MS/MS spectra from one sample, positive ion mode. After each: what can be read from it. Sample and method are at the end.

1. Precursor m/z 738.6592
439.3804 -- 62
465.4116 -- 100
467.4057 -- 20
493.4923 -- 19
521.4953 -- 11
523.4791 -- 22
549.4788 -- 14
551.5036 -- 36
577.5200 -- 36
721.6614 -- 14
Ion formula C45H88NO6+; adduct and structure open. Retention time: 26.1 min.

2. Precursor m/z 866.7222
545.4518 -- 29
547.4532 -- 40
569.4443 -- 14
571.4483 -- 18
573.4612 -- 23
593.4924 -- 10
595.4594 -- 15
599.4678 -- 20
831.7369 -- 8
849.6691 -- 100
Ion formula probably C55H96NO6+. Much of the strong signal is not assigned to this ion. Retention time: 26.1 min.

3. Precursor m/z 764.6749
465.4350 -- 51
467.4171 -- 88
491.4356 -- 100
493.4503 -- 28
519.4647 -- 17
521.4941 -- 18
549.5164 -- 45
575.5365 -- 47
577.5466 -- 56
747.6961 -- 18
Ion formula C47H90NO6+; adduct and structure open. Retention time: 26.2 min.

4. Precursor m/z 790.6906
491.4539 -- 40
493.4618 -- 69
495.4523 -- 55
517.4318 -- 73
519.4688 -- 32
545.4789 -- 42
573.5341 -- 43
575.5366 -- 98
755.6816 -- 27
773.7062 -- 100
Ion formula probably C49H92NO6+. Retention time: 26.2 min.

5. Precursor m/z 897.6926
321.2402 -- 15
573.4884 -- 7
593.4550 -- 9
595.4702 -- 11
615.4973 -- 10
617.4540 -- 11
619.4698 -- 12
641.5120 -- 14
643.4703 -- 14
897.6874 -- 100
Unknown. Retention time: 26.2 min.

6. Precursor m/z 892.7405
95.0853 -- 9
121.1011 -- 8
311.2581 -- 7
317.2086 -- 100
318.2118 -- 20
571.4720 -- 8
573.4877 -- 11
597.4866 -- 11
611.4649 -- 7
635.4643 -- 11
Ion formula C57H98NO6+; adduct and structure open. Retention time: 26.3 min.

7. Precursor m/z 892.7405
317.2011 -- 41
547.4929 -- 25 = C32H67O6+
571.4969 -- 46 = C37H65NO3+•
573.5104 -- 66 = C34H69O6+
595.5006 -- 15
597.4943 -- 34
619.5317 -- 13
621.5145 -- 24
635.4899 -- 10 = C41H65NO4+•
875.7385 -- 100 = C57H97NO5+•
Ion formula probably C57H98NO6+. This scan alone may not settle the call. (p = 0.75). Retention time: 26.3 min.

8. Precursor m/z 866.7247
95.0853 -- 27 = C7H11+
109.1011 -- 16 = C8H13+
121.1012 -- 21 = C9H13+
135.1169 -- 15 = C10H15+
317.2087 -- 100
318.2121 -- 20
521.4565 -- 48 = C33H61O4+
545.4576 -- 16 = C35H61O4+
571.4708 -- 15 = C37H63O4+
599.5028 -- 19 = C39H67O4+
Ion formula C55H96NO6+; adduct and structure open. Likely class: Glycerolipids. (p = 0.96). Retention time: 26.3 min.

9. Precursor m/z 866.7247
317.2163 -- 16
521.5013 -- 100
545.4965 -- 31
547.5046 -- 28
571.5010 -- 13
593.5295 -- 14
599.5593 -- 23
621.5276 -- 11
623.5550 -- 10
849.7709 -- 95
Ion formula probably C55H96NO6+. This scan alone may not settle the call. Retention time: 26.3 min.

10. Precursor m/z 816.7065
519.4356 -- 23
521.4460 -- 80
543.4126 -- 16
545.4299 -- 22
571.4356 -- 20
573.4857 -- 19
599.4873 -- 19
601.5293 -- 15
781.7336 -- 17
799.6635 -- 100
Ion formula C51H94NO6+; adduct and structure open. Retention time: 26.3 min.

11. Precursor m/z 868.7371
571.4877 -- 29
573.5041 -- 27
597.5029 -- 29
599.5153 -- 5
833.7357 -- 8
851.7359 -- 100 = C55H97NO5+•
Ion formula probably C55H98NO6+. (p = 0.65). Retention time: 26.3 min.

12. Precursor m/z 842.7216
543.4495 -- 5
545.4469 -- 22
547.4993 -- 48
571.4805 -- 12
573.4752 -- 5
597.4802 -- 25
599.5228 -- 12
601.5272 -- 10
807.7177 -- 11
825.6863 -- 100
Ion formula C53H96NO6+; adduct and structure open. Retention time: 26.4 min.

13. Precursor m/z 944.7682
337.2983 -- 6
597.5667 -- 13
599.5464 -- 100
601.5629 -- 4
623.5566 -- 26 = C46H71+
625.5713 -- 5 = C46H73+
647.5575 -- 26
909.7875 -- 4
927.8063 -- 56
Ion formula probably C61H102NO6+. (p = 0.82). Retention time: 26.5 min.

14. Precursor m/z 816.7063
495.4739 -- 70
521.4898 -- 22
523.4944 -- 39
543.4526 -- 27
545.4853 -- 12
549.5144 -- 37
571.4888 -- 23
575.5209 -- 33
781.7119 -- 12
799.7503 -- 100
Ion formula probably C51H94NO6+. Retention time: 26.5 min.

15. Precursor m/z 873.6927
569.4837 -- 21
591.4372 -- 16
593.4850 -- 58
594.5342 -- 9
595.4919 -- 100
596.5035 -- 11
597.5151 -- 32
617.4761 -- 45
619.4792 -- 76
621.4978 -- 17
Ion formula probably C55H94NaO6+. This scan alone may not settle the call. Retention time: 26.5 min.

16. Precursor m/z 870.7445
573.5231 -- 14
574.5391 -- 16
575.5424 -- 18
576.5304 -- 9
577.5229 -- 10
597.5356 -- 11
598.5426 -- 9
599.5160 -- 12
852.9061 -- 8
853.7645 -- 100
Ion formula C55H98NO6+; adduct and structure open. What was isolated is the M+2 isotope of that ion. Retention time: 26.5 min.

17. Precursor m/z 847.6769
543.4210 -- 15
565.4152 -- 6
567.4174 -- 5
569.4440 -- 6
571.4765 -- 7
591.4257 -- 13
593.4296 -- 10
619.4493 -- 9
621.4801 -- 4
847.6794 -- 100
Ion formula C53H92NaO6+; adduct and structure open. This scan alone may not settle the call. Retention time: 26.5 min.

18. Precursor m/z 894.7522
573.4931 -- 7
595.4926 -- 12 = C36H67O6+
597.5147 -- 31
599.5294 -- 34 = C39H69NO3+•
601.5096 -- 11
859.7223 -- 7
877.7488 -- 100 = C57H99NO5+•
Ion formula probably C57H100NO6+. (p = 0.73). Retention time: 26.6 min.

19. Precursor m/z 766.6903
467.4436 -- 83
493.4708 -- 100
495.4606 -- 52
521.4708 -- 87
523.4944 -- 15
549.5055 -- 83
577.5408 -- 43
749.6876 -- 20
Ion formula probably C47H92NO6+. Retention time: 26.6 min.

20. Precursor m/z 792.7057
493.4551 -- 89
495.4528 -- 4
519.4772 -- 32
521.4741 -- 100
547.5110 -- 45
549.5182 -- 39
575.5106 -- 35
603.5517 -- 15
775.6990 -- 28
Ion formula probably C49H94NO6+. Retention time: 26.6 min.

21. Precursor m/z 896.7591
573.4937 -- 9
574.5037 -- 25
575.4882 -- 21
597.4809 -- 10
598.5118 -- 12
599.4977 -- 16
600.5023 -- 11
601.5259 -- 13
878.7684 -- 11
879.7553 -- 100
Ion formula probably C57H100NO6+. What was isolated is the M+2 isotope of that ion. Retention time: 26.6 min.

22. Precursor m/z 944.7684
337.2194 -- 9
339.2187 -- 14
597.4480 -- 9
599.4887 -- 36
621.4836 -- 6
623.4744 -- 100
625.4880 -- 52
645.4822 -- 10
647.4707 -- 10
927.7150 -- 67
Ion formula probably C61H102NO6+. Much of the strong signal is not assigned to this ion. Retention time: 26.6 min.

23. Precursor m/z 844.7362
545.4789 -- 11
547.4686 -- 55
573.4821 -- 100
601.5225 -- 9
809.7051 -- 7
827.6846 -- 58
Ion formula C53H98NO6+; adduct and structure open. Retention time: 26.7 min.

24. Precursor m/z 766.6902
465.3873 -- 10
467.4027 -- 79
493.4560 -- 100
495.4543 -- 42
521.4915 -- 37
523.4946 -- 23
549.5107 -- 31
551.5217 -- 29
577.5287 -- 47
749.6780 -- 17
Ion formula C47H92NO6+; adduct and structure open. Much of the strong signal is not assigned to this ion. Retention time: 26.7 min.

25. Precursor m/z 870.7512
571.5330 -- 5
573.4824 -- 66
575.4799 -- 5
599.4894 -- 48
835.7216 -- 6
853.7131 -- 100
Ion formula C55H100NO6+; adduct and structure open. Retention time: 26.7 min.

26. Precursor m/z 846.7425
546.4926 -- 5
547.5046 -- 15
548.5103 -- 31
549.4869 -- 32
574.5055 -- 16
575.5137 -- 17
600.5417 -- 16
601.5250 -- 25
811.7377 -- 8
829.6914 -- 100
Ion formula probably C53H98NO6+. What was isolated is the M+2 isotope of that ion. Retention time: 26.7 min.

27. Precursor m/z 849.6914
95.0853 -- 1 = C7H11+
263.2370 -- 1 = C18H31O+
547.4726 -- 15 = C35H63O4+
569.4541 -- 17
570.4578 -- 1
573.4883 -- 4 = C37H65O4+
595.4700 -- 5
599.5040 -- 6 = C39H67O4+
621.4854 -- 9 = C39H66NaO4+
849.6945 -- 100 = C53H94NaO6+ (precursor)
Ion formula probably C53H94NaO6+. Retention time: 26.7 min.

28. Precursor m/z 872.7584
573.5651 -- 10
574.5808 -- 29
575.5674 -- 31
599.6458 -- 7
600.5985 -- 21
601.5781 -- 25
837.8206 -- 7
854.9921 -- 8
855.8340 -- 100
Ion formula probably C55H100NO6+. What was isolated is the M+2 isotope of that ion. Retention time: 26.8 min.

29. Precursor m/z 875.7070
263.2368 -- 1 = C18H31O+
571.4720 -- 1
573.4880 -- 14 = C37H65O4+
575.5040 -- 1 = C37H67O4+
593.4547 -- 2
595.4701 -- 18
597.4863 -- 2
599.5043 -- 8 = C39H67O4+
621.4853 -- 12
875.7097 -- 100 = C55H96NaO6+ (precursor)
Ion formula probably C55H96NaO6+. Retention time: 26.8 min.

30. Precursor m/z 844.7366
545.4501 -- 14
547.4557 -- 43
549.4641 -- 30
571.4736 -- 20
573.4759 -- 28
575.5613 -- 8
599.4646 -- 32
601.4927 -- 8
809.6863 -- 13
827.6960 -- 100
Ion formula C53H98NO6+; adduct and structure open. This scan alone may not settle the call. Retention time: 26.8 min.

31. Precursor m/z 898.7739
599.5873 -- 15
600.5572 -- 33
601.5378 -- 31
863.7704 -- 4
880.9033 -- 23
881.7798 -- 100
Ion formula probably C57H102NO6+. What was isolated is the M+2 isotope of that ion. Retention time: 26.8 min.

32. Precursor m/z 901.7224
599.5516 -- 8
619.5964 -- 4
621.5378 -- 100
622.4966 -- 10 = C41H66O4+•
623.4976 -- 5
Ion formula probably C57H98NaO6+. Retention time: 26.8 min.

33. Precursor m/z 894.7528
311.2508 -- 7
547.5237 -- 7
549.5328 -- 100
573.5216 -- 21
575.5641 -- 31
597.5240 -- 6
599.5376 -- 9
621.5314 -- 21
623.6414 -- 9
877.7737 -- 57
Ion formula probably C57H100NO6+. Retention time: 26.9 min.

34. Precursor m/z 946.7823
599.5037 -- 95 = C39H67O4+
601.5257 -- 38
623.5138 -- 14 = C37H69NO6+•
625.5185 -- 40 = C41H69O4+
627.5322 -- 10 = C41H71O4+
647.4962 -- 11
649.5374 -- 29 = C40H73O6+
651.5186 -- 8
911.7533 -- 8
929.7338 -- 100
Ion formula C61H104NO6+; adduct and structure open. Likely class: Glycerolipids. (p = 0.98). Retention time: 26.9 min.

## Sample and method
Instrument: LTQ Velos ETD
Sample: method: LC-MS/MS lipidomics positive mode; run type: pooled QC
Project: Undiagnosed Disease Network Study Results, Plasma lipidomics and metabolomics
